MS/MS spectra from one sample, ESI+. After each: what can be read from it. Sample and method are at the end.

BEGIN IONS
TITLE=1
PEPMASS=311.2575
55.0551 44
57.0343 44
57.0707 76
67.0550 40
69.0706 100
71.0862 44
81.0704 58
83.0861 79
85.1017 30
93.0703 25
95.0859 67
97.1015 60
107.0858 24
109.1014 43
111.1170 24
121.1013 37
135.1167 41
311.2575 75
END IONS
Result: C19H35O3+; most likely C19H36O4 as [M+H-H2O]+. No structure assigned. Estimated probability 0.89. RT 1005 s. Energy setting: 30.
Fragment ions: 311.2575 C19H35O3+ precursor | 135.1167 C10H15+ | 121.1013 C9H13+ | 111.1170 C8H15+ | 109.1014 C8H13+ | 107.0858 C8H11+ | 97.1015 C7H13+ | 95.0859 C7H11+ | 93.0703 C7H9+ | 85.1017 C6H13+ | 83.0861 C6H11+ | 81.0704 C6H9+ | 71.0862 C5H11+ | 69.0706 C5H9+ | 67.0550 C5H7+ | 57.0707 C4H9+ | 57.0343 C3H5O+ | 55.0551 C4H7+

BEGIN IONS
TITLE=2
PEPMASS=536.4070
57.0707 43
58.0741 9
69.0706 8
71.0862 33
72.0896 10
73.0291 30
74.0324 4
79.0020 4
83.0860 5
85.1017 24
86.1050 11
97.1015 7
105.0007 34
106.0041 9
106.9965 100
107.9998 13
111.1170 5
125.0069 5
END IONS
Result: Ion formula probably C28H59NO6P+. RT 1005 s. Energy setting: 30.

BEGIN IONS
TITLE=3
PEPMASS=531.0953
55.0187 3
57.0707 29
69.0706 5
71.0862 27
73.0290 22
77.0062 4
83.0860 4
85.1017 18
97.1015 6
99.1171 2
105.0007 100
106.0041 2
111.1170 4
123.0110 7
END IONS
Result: Low-mass fragments fit 97.1015 C7H13+, 85.1017 C6H13+, 73.0290 C3H5O2+, 71.0862 C5H11+, 69.0706 C5H9+. Candidate ion formulas, none certain: C25H23O11S+ 0.24. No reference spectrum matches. The spectrum may be mixed. RT 1006 s. Energy setting: 30.

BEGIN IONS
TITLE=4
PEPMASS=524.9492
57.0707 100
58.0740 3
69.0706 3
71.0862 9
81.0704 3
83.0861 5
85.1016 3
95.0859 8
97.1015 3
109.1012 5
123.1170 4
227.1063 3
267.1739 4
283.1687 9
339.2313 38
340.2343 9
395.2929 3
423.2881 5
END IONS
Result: Low-mass fragments fit 109.1012 C8H13+, 95.0859 C7H11+, 71.0862 C5H11+. No formula scored well. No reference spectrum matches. RT 1006 s. Energy setting: 30.

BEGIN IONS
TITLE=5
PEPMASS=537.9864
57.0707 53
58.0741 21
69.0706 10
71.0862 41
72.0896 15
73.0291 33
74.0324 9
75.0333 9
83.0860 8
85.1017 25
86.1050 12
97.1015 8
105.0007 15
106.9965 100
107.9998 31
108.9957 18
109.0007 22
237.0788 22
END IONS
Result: Low-mass fragments fit 97.1015 C7H13+, 85.1017 C6H13+, 83.0860 C6H11+, 73.0291 C3H5O2+, 71.0862 C5H11+, 69.0706 C5H9+. No formula scored well. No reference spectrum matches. RT 1006 s. Energy setting: 30.

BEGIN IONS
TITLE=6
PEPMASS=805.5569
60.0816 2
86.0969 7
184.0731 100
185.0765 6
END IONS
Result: [M+H]+ of PC 38:7, C46H78NO8P. The selected precursor is its M+1 isotope peak. Estimated probability 0.92. RT 1007 s. Energy setting: 30.

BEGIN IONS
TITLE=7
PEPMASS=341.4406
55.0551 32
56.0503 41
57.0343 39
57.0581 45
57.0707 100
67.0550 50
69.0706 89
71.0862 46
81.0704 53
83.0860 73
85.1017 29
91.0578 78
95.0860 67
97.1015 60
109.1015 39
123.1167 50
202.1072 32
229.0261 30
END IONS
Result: Low-mass fragments fit 109.1015 C8H13+, 97.1015 C7H13+, 95.0860 C7H11+, 85.1017 C6H13+, 83.0860 C6H11+, 81.0704 C6H9+, 71.0862 C5H11+, 69.0706 C5H9+. No formula scored well. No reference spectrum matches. RT 1007 s. Energy setting: 30.

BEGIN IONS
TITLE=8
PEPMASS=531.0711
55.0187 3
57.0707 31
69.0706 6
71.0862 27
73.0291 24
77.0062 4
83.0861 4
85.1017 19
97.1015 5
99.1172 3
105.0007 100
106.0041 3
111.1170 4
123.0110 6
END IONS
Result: Low-mass fragments fit 97.1015 C7H13+, 85.1017 C6H13+, 73.0291 C3H5O2+, 71.0862 C5H11+, 69.0706 C5H9+. No formula scored well. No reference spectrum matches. The spectrum may be mixed. RT 1007 s. Energy setting: 30.

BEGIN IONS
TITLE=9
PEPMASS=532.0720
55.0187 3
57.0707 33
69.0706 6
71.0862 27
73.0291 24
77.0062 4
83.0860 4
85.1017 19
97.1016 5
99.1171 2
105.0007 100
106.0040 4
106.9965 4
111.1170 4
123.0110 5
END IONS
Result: Low-mass fragments fit 97.1016 C7H13+, 85.1017 C6H13+, 73.0291 C3H5O2+, 71.0862 C5H11+, 69.0706 C5H9+. No formula scored well. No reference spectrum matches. The spectrum may be mixed. RT 1007 s. Energy setting: 30.

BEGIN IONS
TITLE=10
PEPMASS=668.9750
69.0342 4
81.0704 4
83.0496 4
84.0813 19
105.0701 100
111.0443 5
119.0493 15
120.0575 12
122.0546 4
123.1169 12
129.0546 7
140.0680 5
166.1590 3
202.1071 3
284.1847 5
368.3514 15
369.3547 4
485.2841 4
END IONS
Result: Low-mass fragments fit 129.0546 C6H9O3+, 111.0443 C6H7O2+, 105.0701 C8H9+, 84.0813 C5H10N+. Commonly read as 84.0813 (lysine or pipecolate immonium), though other structures fit. No formula scored well. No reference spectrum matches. RT 1008 s. Energy setting: 30.

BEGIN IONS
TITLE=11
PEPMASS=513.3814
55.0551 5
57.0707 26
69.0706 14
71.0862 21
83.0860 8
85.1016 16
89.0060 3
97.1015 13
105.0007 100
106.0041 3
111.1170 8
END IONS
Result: Low-mass fragments fit 111.1170 C8H15+, 97.1015 C7H13+, 85.1016 C6H13+, 83.0860 C6H11+, 71.0862 C5H11+, 69.0706 C5H9+. No formula scored well. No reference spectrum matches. The spectrum may be mixed. RT 1008 s. Energy setting: 30.

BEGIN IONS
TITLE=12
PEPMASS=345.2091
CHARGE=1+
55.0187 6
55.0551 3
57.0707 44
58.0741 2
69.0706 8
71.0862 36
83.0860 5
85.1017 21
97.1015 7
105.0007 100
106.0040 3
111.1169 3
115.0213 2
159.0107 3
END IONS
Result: Ion formula probably C18H33O4S+. Another ion of the same compound would help confirm this. Estimated probability 0.78. RT 1008 s. Energy setting: 30.
Fragment ions: 105.0007 C3H5O2S+ | 97.1015 C7H13+ | 85.1017 C6H13+ | 83.0860 C6H11+ | 71.0862 C5H11+ | 69.0706 C5H9+ | 57.0707 C4H9+ | 55.0187 C3H3O+

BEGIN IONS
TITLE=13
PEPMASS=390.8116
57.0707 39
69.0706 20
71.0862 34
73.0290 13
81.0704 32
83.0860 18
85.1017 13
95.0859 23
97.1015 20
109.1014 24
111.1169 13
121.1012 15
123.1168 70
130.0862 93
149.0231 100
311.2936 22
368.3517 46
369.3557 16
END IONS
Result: Low-mass fragments fit 130.0862 C6H12NO2+, 121.1012 C9H13+, 111.1169 C8H15+, 109.1014 C8H13+, 97.1015 C7H13+, 95.0859 C7H11+, 85.1017 C6H13+, 83.0860 C6H11+, 81.0704 C6H9+, 73.0290 C3H5O2+, 71.0862 C5H11+. No formula scored well. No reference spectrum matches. RT 1008 s. Energy setting: 30.

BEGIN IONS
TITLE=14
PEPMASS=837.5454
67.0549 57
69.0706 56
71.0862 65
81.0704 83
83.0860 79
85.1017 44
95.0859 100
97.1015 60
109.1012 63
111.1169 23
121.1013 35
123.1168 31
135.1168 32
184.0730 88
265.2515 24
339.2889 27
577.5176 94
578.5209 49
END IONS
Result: Low-mass fragments fit 135.1168 C10H15+, 121.1013 C9H13+, 111.1169 C8H15+, 109.1012 C8H13+, 97.1015 C7H13+, 95.0859 C7H11+, 85.1017 C6H13+, 83.0860 C6H11+, 81.0704 C6H9+, 71.0862 C5H11+, 69.0706 C5H9+, 67.0549 C5H7+. No formula scored well. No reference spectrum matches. RT 1009 s. Energy setting: 30.

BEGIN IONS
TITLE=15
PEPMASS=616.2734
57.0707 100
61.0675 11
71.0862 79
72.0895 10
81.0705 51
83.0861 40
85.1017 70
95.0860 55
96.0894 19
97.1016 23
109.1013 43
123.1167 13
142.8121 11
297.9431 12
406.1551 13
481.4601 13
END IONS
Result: [M+H]+ of C26H42N5O10P; a weak lead is CCCCCCCCCCCCCC(=O)OCC(COP(=O)(O)OCCN)OC(=O)c1ccc([N+](=O)[O-])cc1N=[N+]=[N-] or something close to it. Estimated probability 0.66. RT 1009 s. Energy setting: 30.
Structure candidates for C26H42N5O10P [M+H]+, most likely first: CCCCCCCCCCCCCC(=O)OCC(COP(=O)(O)OCCN)OC(=O)c1ccc([N+](=O)[O-])cc1N=[N+]=[N-] (0.66) | not listed (0.34)
Fragment ions: 406.1551 C21H27O6P+• | 109.1013 C8H13+ | 97.1016 C7H13+ | 95.0860 C7H11+ | 85.1017 C6H13+ | 83.0861 C6H11+ | 81.0705 C6H9+ | 71.0862 C5H11+ | 57.0707 C4H9+

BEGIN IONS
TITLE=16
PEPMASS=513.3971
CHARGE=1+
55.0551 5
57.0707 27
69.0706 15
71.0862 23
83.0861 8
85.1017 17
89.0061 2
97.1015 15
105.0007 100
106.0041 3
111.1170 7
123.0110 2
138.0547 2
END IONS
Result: Candidate ion formulas, none certain: C30H57O4S+ 0.84. Under C30H57O4S+: fragments: 111.1170 C8H15+, 105.0007 C3H5O2S+, 97.1015 C7H13+, 85.1017 C6H13+, 83.0861 C6H11+, 71.0862 C5H11+, 69.0706 C5H9+, 57.0707 C4H9+, 55.0551 C4H7+. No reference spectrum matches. RT 1010 s. Energy setting: 30.

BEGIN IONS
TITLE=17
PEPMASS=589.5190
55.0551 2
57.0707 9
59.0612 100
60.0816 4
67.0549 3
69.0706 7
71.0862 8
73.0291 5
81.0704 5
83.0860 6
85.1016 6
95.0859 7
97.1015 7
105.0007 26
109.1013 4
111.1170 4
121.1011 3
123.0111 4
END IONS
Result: Ion formula probably C38H69O4+. This spectrum alone may not be enough to confirm it. Much of the strong signal is not assigned to this ion. The spectrum may be mixed. RT 1011 s. Energy setting: 30.

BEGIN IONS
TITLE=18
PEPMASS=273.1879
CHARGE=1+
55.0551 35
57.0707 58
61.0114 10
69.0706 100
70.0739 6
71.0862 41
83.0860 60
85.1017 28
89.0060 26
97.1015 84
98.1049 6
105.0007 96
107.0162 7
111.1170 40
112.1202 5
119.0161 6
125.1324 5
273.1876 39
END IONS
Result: Ion formula probably C15H29O2S+. Estimated probability 0.82. RT 1011 s. Energy setting: 30.
Fragment ions: 273.1876 C15H29O2S+ precursor | 125.1324 C9H17+ | 119.0161 C4H7O2S+ | 111.1170 C8H15+ | 107.0162 C3H7O2S+ | 105.0007 C3H5O2S+ | 97.1015 C7H13+ | 89.0060 C3H5OS+ | 85.1017 C6H13+ | 83.0860 C6H11+ | 71.0862 C5H11+ | 69.0706 C5H9+ | 61.0114 C2H5S+ | 57.0707 C4H9+ | 55.0551 C4H7+

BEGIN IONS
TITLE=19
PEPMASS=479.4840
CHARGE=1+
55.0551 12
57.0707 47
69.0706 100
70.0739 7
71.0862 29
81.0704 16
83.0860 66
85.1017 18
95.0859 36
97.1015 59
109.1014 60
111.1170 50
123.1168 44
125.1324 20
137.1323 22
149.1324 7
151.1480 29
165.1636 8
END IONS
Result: A weak lead: FA 32:1, C32H62O2, [M+H]+. Estimated probability 0.66. RT 1011 s. Energy setting: 30.
Fragment ions: 165.1636 C12H21+ | 151.1480 C11H19+ | 149.1324 C11H17+ | 137.1323 C10H17+ | 125.1324 C9H17+ | 111.1170 C8H15+ | 109.1014 C8H13+ | 97.1015 C7H13+ | 95.0859 C7H11+ | 85.1017 C6H13+ | 83.0860 C6H11+ | 81.0704 C6H9+ | 71.0862 C5H11+ | 69.0706 C5H9+ | 57.0707 C4H9+ | 55.0551 C4H7+

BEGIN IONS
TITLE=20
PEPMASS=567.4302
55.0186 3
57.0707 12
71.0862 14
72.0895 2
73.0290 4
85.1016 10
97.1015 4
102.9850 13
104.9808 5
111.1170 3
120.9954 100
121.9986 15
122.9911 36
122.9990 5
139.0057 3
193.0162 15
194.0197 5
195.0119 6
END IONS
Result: Low-mass fragments fit 85.1016 C6H13+, 71.0862 C5H11+. No formula scored well. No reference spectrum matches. RT 1012 s. Energy setting: 30.

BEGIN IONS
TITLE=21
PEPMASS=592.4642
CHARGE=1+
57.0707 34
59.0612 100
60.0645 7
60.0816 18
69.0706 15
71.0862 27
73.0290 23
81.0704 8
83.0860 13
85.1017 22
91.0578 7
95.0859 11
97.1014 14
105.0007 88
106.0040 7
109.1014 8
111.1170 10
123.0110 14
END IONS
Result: Low-mass fragments fit 111.1170 C8H15+, 109.1014 C8H13+, 97.1014 C7H13+, 95.0859 C7H11+, 85.1017 C6H13+, 83.0860 C6H11+, 81.0704 C6H9+, 73.0290 C3H5O2+, 71.0862 C5H11+, 69.0706 C5H9+. No formula scored well. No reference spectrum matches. RT 1012 s. Energy setting: 30.

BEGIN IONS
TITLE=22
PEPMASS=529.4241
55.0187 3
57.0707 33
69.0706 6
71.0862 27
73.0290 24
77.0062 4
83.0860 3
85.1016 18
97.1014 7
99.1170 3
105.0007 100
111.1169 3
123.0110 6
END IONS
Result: Low-mass fragments fit 97.1014 C7H13+, 85.1016 C6H13+, 73.0290 C3H5O2+, 71.0862 C5H11+, 69.0706 C5H9+. No formula scored well. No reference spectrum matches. RT 1012 s. Energy setting: 30.

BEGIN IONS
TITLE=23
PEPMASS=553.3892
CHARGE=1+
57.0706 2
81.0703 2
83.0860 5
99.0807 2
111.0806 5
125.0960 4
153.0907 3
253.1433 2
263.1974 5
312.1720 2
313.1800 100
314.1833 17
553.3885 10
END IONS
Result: Ion formula probably C30H58NaO5S+. RT 1012 s. Energy setting: 30.

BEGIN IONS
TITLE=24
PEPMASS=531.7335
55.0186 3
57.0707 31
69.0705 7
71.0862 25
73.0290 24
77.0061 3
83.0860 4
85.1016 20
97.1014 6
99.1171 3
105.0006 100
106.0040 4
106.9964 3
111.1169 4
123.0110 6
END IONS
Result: Low-mass fragments fit 97.1014 C7H13+, 85.1016 C6H13+, 73.0290 C3H5O2+, 71.0862 C5H11+, 69.0705 C5H9+. No formula scored well. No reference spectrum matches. The spectrum may be mixed. RT 1013 s. Energy setting: 30.

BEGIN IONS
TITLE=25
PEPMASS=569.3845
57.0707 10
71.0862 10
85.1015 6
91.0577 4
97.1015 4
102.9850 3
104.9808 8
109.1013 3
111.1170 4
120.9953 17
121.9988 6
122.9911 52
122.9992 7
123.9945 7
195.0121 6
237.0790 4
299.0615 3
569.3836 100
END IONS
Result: Low-mass fragments fit 111.1170 C8H15+, 109.1013 C8H13+, 97.1015 C7H13+, 85.1015 C6H13+, 71.0862 C5H11+. No formula scored well. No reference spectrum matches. The spectrum may be mixed. RT 1013 s. Energy setting: 30.

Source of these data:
Source: Cricetulus griseus
Mass spectrometer: Thermo Q Exactive Orbitrap
Study design: Lipidomics of Golgi membrane from Chinese hamster ovary cells to detect short acyl chain phosphatidylcholines. The finding suggests how short phosphatidic acid and diacylglycerol could be generated for COPI vesicle fission. Only one run is present, so there is no comparison.
Extract: acidified chloroform/methanol (1:2)
Material: Golgi membrane from CHO cells
Sample metadata: chromatography: Reversed phase; ACQUITY BEH C8 column (2.1 × 100 mm, 1.7 µm); Golgi membrane sample
Dataset: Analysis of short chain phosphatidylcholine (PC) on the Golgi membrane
